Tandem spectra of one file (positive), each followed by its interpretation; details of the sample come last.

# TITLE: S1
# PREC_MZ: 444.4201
95.085=91 (C7H11+)
109.101=128 (C8H13+)
123.116=61
149.132=84
163.148=86
177.163=62
191.179=187
205.195=331 (C15H25+)
217.194=74 (C16H25+)
219.210=253 (C16H27+)
331.298=69 (C23H39O+ loss of C7H15N)
409.382=236 (C30H49+ loss of H2O + NH3)
427.392=1000 (C30H51O+ loss of NH3)
428.395=247
Interpretation: Composition C30H54NO+; not identified further. This scan alone may not settle the call. Confidence 0.98. RT = 1093 s.
Possible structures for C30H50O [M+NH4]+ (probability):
  beta-amyrin, CC1(C)CCC2(C)CCC3(C)C(=CCC4C5(C)CCC(O)C(C)(C)C5CCC43C)C2C1: 0.20
  CC(C)C1=C2CCC3(C)C(CCC4C5(C)CCC(O)C(C)(C)C5CCC43C)C2(C)CC1: 0.04
  none of these: 0.76

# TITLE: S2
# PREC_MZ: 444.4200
95.085=66 (C7H11+)
109.101=87 (C8H13+)
123.117=50
149.132=52
163.147=70
191.179=169
203.179=47
205.194=245 (C15H25+)
209.189=52 (C14H25O+)
217.194=54 (C16H25+)
219.210=217 (C16H27+)
409.381=213 (C30H49+ loss of H2O + NH3)
427.393=1000 (C30H51O+ loss of NH3)
428.396=259
Interpretation: Composition C30H54NO+; not identified further. This scan alone may not settle the call. Confidence 0.98. RT = 1094 s

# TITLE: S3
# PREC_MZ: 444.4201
95.086=47 (C7H11+)
109.101=68 (C8H13+)
163.147=48
191.179=134
205.195=193 (C15H25+)
209.189=48 (C14H25O+)
217.194=46 (C16H25+)
219.210=158 (C16H27+)
233.226=44 (C17H29+)
409.382=160 (C30H49+ loss of H2O + NH3)
427.394=1000 (C30H51O+ loss of NH3)
428.396=226
Interpretation: Composition C30H54NO+; not identified further. This scan alone may not settle the call. Confidence 0.98. RT = 1094 s

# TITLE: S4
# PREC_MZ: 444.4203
95.085=41 (C7H11+)
109.101=52 (C8H13+)
191.180=130
205.195=161 (C15H25+)
209.190=42 (C14H25O+)
219.210=143 (C16H27+)
233.226=44 (C17H29+)
409.382=131 (C30H49+ loss of H2O + NH3)
427.394=1000 (C30H51O+ loss of NH3)
428.396=203
Interpretation: Composition C30H54NO+; not identified further. This scan alone may not settle the call. Confidence 0.96. RT = 1094 s

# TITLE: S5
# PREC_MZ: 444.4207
95.086=72 (C7H11+)
109.102=90 (C8H13+)
149.132=55
163.148=71
191.180=223
203.178=65
205.196=257 (C15H25+)
209.190=67 (C14H25O+)
217.194=65 (C16H25+)
219.210=232 (C16H27+)
233.226=67 (C17H29+)
409.382=180 (C30H49+ loss of H2O + NH3)
427.394=1000 (C30H51O+ loss of NH3)
428.397=264
Interpretation: Composition C30H54NO+; not identified further. This scan alone may not settle the call. Confidence 0.95. RT = 1095 s

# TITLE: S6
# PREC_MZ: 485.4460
191.178=55
205.194=40 (C15H25+)
219.210=71 (C16H27+)
409.383=57 (C30H49+ loss of C2H8N2O)
427.393=1000 (C30H51O+ loss of C2H6N2)
428.395=191
444.421=181 (C30H54NO+ loss of C2H3N)
Interpretation: Best ion formula, uncertain: C32H57N2O+. Confidence 0.53. RT = 1096 s

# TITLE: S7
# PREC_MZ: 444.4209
109.101=59 (C8H13+)
149.133=52
163.148=62
177.164=43
191.179=210
203.179=46
205.195=249 (C15H25+)
209.190=60 (C14H25O+)
217.195=60 (C16H25+)
219.211=221 (C16H27+)
233.226=66 (C17H29+)
409.382=176 (C30H49+ loss of H2O + NH3)
427.394=1000 (C30H51O+ loss of NH3)
428.398=250
Interpretation: Composition C30H54NO+; not identified further. This scan alone may not settle the call. Confidence 0.95. RT = 1096 s

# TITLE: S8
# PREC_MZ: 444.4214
95.086=49 (C7H11+)
109.101=55 (C8H13+)
163.148=46
191.180=141
205.195=175 (C15H25+)
209.190=47 (C14H25O+)
217.195=45 (C16H25+)
219.211=154 (C16H27+)
233.225=46 (C17H29+)
409.383=134 (C30H49+ loss of H2O + NH3)
427.395=1000 (C30H51O+ loss of NH3)
428.397=186
Interpretation: Composition C30H54NO+; not identified further. This scan alone may not settle the call. Confidence 0.93. RT = 1097 s

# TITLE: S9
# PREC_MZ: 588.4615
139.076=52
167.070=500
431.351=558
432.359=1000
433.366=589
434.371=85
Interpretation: Tentative formulas, best first: C36H62NO5+ (score 0.65, explains 92%). The first would be C36H58O5 as [M+NH4]+. Under C36H62NO5+: fragments: 433.366 C28H49O3+, 431.351 C28H47O3+, 167.070 C9H11O3+, 139.076 C8H11O2+. RT = 1098 s

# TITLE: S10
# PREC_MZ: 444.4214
95.085=42 (C7H11+)
109.101=62 (C8H13+)
163.148=46
191.179=154
205.195=203 (C15H25+)
209.189=53 (C14H25O+)
217.194=43 (C16H25+)
219.211=170 (C16H27+)
233.227=47 (C17H29+)
409.383=143 (C30H49+ loss of H2O + NH3)
427.395=1000 (C30H51O+ loss of NH3)
428.397=186
Interpretation: Composition C30H54NO+; not identified further. This scan alone may not settle the call. Confidence 0.92. RT = 1098 s.
Possible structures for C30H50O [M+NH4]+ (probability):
  beta-amyrin, CC1(C)CCC2(C)CCC3(C)C(=CCC4C5(C)CCC(O)C(C)(C)C5CCC43C)C2C1: 0.18
  CC(C)C1=C2CCC3(C)C(CCC4C5(C)CCC(O)C(C)(C)C5CCC43C)C2(C)CC1: 0.03
  none of these: 0.79

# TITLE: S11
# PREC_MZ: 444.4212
191.180=105
205.195=130 (C15H25+)
209.190=41 (C14H25O+)
219.210=120 (C16H27+)
409.383=116 (C30H49+ loss of H2O + NH3)
427.395=1000 (C30H51O+ loss of NH3)
428.398=204
Interpretation: Composition C30H54NO+; not identified further. This scan alone may not settle the call. Confidence 0.93. RT = 1098 s

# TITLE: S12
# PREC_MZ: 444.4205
191.179=123
205.195=148 (C15H25+)
209.189=40 (C14H25O+)
217.194=42 (C16H25+)
219.210=129 (C16H27+)
409.382=123 (C30H49+ loss of H2O + NH3)
427.394=1000 (C30H51O+ loss of NH3)
428.397=197
Interpretation: Best ion formula, uncertain: C30H54NO+. This scan alone may not settle the call. Confidence 0.84. RT = 1099 s

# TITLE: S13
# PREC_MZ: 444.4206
191.179=99
205.195=132 (C15H25+)
219.210=111 (C16H27+)
409.382=109 (C30H49+ loss of H2O + NH3)
427.394=1000 (C30H51O+ loss of NH3)
428.396=178
Interpretation: Best ion formula, uncertain: C30H54NO+. This scan alone may not settle the call. Confidence 0.89. RT = 1100 s

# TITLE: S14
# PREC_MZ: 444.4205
191.179=120
205.194=164 (C15H25+)
209.189=41 (C14H25O+)
217.194=40 (C16H25+)
219.209=125 (C16H27+)
233.225=41 (C17H29+)
409.381=144 (C30H49+ loss of H2O + NH3)
427.393=1000 (C30H51O+ loss of NH3)
428.395=234
Interpretation: Best ion formula, uncertain: C30H54NO+. This scan alone may not settle the call. Confidence 0.74. RT = 1100 s.
Possible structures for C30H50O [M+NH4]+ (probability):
  beta-amyrin, CC1(C)CCC2(C)CCC3(C)C(=CCC4C5(C)CCC(O)C(C)(C)C5CCC43C)C2C1: 0.14
  CC(C)C1=C2CCC3(C)C(CCC4C5(C)CCC(O)C(C)(C)C5CCC43C)C2(C)CC1: 0.03
  none of these: 0.83

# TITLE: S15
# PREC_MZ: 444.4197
95.085=47 (C7H11+)
109.100=63 (C8H13+)
163.148=42
191.178=147
205.194=197 (C15H25+)
209.189=44 (C14H25O+)
217.193=45 (C16H25+)
219.210=172 (C16H27+)
233.226=42 (C17H29+)
409.380=154 (C30H49+ loss of H2O + NH3)
426.378=42
427.392=1000 (C30H51O+ loss of NH3)
428.395=276
Interpretation: Best ion formula, uncertain: C30H54NO+. This scan alone may not settle the call. Confidence 0.90. RT = 1101 s.
Possible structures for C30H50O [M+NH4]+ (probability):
  beta-amyrin, CC1(C)CCC2(C)CCC3(C)C(=CCC4C5(C)CCC(O)C(C)(C)C5CCC43C)C2C1: 0.18
  CC(C)C1=C2CCC3(C)C(CCC4C5(C)CCC(O)C(C)(C)C5CCC43C)C2(C)CC1: 0.03
  none of these: 0.79

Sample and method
Organism or sample type: Euphorbia fiherenensis
MS platform: Maxis II q-TOF
Preparation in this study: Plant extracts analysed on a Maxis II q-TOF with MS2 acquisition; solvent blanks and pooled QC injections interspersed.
Dataset: Various plant parts
Accession: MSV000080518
